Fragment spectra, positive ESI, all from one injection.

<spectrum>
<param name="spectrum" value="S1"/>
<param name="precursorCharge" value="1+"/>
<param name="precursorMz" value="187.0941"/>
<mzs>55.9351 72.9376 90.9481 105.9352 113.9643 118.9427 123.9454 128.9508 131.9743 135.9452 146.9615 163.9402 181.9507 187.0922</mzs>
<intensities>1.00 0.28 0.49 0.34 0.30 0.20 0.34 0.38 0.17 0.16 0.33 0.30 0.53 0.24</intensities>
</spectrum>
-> No formula scored well. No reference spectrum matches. RT = 137 s

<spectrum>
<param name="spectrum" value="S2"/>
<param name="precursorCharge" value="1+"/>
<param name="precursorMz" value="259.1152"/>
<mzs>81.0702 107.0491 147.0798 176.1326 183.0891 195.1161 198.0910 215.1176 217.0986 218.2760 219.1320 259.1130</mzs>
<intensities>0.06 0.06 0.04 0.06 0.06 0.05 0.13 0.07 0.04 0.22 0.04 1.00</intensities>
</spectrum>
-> Low-mass fragments fit 107.0491 C7H7O+, 81.0702 C6H9+. No formula scored well. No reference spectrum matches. RT = 141 s

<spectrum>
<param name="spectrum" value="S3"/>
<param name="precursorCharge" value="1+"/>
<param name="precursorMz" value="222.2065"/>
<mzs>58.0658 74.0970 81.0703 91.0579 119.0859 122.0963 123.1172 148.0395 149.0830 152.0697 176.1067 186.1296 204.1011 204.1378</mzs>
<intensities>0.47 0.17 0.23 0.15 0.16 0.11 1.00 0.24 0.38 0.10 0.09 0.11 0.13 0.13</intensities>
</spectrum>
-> Low-mass fragments fit 74.0970 C4H12N+. No formula scored well. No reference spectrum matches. RT = 141 s

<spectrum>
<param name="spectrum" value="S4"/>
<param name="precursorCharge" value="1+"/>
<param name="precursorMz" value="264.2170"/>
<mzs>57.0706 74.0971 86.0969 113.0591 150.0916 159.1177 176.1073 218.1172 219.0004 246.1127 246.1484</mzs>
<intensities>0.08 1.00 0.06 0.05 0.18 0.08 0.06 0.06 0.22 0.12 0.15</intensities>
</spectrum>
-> Tentative composition C13H30NO4+. RT = 143 s.
Annotated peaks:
57.0706: C4H9+
74.0971: C4H12N+
86.0969: C5H12N+
113.0591: C6H9O2+

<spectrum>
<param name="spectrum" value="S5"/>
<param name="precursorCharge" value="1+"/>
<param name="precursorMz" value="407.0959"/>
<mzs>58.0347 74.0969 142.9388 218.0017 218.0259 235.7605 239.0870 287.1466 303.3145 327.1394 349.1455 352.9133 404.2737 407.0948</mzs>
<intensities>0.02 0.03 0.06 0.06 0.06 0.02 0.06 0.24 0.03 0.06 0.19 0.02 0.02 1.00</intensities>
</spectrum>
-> Neutral losses: SO3 to 327.1394. Low-mass fragments fit 74.0969 C4H12N+. No formula scored well. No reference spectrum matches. RT = 144 s

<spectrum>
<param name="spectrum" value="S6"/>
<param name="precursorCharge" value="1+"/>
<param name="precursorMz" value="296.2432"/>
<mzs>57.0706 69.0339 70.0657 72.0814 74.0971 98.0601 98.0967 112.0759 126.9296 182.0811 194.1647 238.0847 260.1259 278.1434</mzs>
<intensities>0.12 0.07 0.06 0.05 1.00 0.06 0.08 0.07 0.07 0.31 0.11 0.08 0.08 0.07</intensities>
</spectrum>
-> Low-mass fragments fit 70.0657 C4H8N+, 69.0339 C4H5O+. No formula scored well. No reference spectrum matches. RT = 147 s

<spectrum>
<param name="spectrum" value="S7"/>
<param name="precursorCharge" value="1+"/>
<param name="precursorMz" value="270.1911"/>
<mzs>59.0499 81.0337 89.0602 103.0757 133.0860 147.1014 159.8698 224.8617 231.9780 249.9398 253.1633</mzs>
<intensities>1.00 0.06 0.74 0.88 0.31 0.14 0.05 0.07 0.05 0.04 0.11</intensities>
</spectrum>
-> Likely 2,5,8,11,14-Pentaoxahexadecan-16-ol, COCCOCCOCCOCCOCCO (C11H24O6, [M+NH4]+). RT = 149 s.
Annotated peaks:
59.0499: C3H7O+
81.0337: C5H5O+
89.0602: C4H9O2+
103.0757: C5H11O2+ (*CCOCCOC)
133.0860: C6H13O3+
147.1014: C7H15O3+ (*CCOCCOCCOC)
Ranked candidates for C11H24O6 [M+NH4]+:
2,5,8,11,14-Pentaoxahexadecan-16-ol, COCCOCCOCCOCCOCCO: 89%
none of these: 11%

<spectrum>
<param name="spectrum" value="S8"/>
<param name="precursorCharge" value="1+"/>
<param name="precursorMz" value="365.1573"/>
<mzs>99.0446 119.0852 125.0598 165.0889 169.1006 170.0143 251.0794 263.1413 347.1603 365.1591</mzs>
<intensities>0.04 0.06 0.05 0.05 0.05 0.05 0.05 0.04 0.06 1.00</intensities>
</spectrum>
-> Tentative composition C14H30KO8+. This ion alone may not settle the call. RT = 151 s

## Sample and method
Source given for the study: environmental samples
Instrument: Q Exactive HF
Preparation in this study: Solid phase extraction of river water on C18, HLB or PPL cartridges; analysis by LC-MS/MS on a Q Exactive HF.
Sample metadata: material: river water dissolved organic matter; extract: PPL solid phase extraction
Project: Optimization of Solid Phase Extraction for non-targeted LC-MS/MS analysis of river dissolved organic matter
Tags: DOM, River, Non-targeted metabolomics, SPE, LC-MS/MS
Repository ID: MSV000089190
